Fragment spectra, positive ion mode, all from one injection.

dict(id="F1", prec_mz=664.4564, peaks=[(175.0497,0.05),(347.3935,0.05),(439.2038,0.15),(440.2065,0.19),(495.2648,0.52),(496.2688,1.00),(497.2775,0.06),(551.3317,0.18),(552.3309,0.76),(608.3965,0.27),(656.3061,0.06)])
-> Ion formula C42H64O4P+; adduct and structure open. What was isolated is the M+1 isotope of that ion. RT = 896 s Energy setting: 30.

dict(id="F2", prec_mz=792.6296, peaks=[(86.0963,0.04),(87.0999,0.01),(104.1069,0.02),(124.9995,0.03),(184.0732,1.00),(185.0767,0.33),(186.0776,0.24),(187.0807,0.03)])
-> Ion formula probably C44H89NO8P+. What was isolated is the M+2 isotope of that ion. (p = 0.58) The spectrum may be mixed. RT = 923 s Energy setting: 30.

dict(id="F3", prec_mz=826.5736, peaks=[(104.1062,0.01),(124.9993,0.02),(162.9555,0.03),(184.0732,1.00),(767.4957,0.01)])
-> A weak lead: PC 36:1, C44H86NO8P, [M+K]+. Another ion of the same compound would help confirm this. (p = 0.60) The spectrum may be mixed. RT = 924 s Energy setting: 30.

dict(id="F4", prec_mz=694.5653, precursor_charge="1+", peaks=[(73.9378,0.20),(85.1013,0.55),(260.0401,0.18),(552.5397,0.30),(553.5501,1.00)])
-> Ion formula probably C38H79NO7P+. What was isolated is the M+2 isotope of that ion. RT = 950 s Energy setting: 30.

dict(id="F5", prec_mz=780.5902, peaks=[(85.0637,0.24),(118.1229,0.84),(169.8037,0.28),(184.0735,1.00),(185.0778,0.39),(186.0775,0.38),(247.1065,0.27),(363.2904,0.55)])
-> Ion formula probably C45H83NO7P+. (p = 0.69). RT = 954 s Energy setting: 30.
Peak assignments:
- 363.2904 = C26H37N+•
- 184.0735 = C5H15NO4P+
- 118.1229 = C6H16NO+
- 85.0637 = C5H9O+

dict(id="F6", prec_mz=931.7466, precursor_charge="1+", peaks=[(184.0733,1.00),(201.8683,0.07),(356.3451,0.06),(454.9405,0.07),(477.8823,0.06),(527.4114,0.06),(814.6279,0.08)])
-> A weak lead: PS O-46:2, C52H100NO9P, [M+NH4]+. (p = 0.69). RT = 957 s Energy setting: 30.
Peak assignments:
- 184.0733 = C5H15NO4P+

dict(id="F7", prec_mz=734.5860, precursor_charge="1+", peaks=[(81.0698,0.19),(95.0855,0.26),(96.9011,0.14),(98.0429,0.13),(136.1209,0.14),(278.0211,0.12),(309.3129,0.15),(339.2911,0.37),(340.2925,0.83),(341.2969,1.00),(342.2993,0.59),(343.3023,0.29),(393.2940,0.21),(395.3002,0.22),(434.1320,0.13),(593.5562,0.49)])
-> Small ions: 95.0855 C7H11+, 81.0698 C6H9+. RT = 997 s Energy setting: 30.

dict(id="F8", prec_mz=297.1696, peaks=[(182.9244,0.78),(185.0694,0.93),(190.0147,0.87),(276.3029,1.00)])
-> Ion formula C16H25O5+; adduct and structure open. Another ion of the same compound would help confirm this. Much of the strong signal is not assigned to this ion. The spectrum may be mixed. RT = 1014 s Energy setting: 30.

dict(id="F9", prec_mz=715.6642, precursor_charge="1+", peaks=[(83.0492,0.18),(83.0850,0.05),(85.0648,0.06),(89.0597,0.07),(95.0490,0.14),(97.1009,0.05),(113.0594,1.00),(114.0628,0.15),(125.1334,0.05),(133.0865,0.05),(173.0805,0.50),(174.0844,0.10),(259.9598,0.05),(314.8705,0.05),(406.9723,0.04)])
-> Small ions: 173.0805 C8H13O4+, 113.0594 C6H9O2+, 97.1009 C7H13+, 95.0490 C6H7O+, 89.0597 C4H9O2+, 85.0648 C5H9O+, 83.0492 C5H7O+. RT = 1041 s Energy setting: 30.

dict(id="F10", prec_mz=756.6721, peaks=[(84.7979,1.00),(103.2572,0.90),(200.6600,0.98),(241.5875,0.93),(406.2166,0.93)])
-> Ion formula probably C45H90NO7+. A better scan would help confirm this. Much of the strong signal is not assigned to this ion. RT = 1069 s Energy setting: 30.

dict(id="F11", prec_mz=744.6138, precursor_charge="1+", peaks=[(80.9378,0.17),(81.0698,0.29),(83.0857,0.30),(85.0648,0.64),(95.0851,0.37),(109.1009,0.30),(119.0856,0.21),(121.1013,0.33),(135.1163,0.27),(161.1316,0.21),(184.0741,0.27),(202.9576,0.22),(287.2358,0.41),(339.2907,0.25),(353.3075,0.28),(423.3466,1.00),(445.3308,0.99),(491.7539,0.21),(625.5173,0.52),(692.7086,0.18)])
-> Ion formula probably C46H82NO6+. Class: Glycerolipids. (p = 0.87). RT = 1077 s Energy setting: 30.
Peak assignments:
- 625.5173 = C41H69O4+
- 445.3308 = C28H45O4+
- 423.3466 = C26H47O4+
- 353.3075 = C25H39N+•
- 339.2907 = C24H37N+•
- 287.2358 = C20H31O+
- 161.1316 = C12H17+
- 135.1163 = C10H15+
- 121.1013 = C9H13+
- 119.0856 = C9H11+
- 109.1009 = C8H13+
- 95.0851 = C7H11+
- 85.0648 = C5H9O+
- 83.0857 = C6H11+
- 81.0698 = C6H9+

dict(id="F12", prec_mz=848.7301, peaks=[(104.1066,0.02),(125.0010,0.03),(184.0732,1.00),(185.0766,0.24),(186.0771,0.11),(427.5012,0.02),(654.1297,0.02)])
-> Ion formula probably C48H100N2O7P+. What was isolated is the M+1 isotope of that ion. (p = 0.81). RT = 1080 s Energy setting: 30.

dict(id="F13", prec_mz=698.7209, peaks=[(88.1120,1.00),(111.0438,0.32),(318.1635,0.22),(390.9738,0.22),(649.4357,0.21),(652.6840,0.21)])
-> Small ions: 111.0438 C6H7O2+, 88.1120 C5H14N+. RT = 1094 s Energy setting: 30.

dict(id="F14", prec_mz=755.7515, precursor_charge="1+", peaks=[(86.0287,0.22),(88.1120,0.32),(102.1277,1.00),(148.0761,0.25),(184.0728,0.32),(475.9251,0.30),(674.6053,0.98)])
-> Small ions: 102.1277 C6H16N+, 88.1120 C5H14N+. RT = 1100 s Energy setting: 30.

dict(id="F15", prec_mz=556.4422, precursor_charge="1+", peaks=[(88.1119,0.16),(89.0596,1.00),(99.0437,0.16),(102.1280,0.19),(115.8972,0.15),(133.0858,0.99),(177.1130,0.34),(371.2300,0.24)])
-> [M+NH4]+ of C28H58O9; probably Octaethylene glycol monododecyl ether, CCCCCCCCCCCCOCCOCCOCCOCCOCCOCCOCCOCCO or a near isomer. Class: Organooxygen compounds. (p = 0.73). RT = 1126 s Energy setting: 30.
Peak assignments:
- 133.0858 = C6H13O3+
- 99.0437 = C5H7O2+
- 89.0596 = C4H9O2+
Structure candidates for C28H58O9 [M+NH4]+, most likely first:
- Octaethylene glycol monododecyl ether, CCCCCCCCCCCCOCCOCCOCCOCCOCCOCCOCCOCCO (0.73)
- something else (0.27)

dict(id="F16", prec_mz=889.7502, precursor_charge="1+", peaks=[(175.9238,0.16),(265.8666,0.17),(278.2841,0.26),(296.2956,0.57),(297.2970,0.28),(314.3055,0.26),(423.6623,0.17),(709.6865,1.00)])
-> Probably HexCer 45:0;O4, C51H101NO10, as [M+H]+. What was isolated is the M+1 isotope of that ion. (p = 0.88). RT = 1133 s Energy setting: 30.

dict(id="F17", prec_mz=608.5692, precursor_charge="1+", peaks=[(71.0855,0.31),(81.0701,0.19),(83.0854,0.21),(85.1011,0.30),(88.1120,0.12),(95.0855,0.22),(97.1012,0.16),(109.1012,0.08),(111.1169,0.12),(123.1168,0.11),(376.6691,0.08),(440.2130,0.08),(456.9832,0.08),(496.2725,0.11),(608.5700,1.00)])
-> Ion formula probably C39H75O4+. RT = 1150 s Energy setting: 30.

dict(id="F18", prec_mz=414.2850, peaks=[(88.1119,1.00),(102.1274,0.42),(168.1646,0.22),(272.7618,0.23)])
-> Ion formula probably C22H40NO6+. Another ion of the same compound would help confirm this. (p = 0.70) The spectrum may be mixed. RT = 1170 s Energy setting: 30.
Peak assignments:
- 102.1274 = C6H16N+
- 88.1119 = C5H14N+

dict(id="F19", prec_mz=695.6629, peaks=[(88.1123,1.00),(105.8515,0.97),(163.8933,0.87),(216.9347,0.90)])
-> Likely inorganic or metal-containing ion. (p = 0.65). RT = 1205 s Energy setting: 30.

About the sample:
MS platform: Thermo Orbitrap ID-X Tribrid
Run type: pooled QC
Method: positive mode lipidomics, C18
Run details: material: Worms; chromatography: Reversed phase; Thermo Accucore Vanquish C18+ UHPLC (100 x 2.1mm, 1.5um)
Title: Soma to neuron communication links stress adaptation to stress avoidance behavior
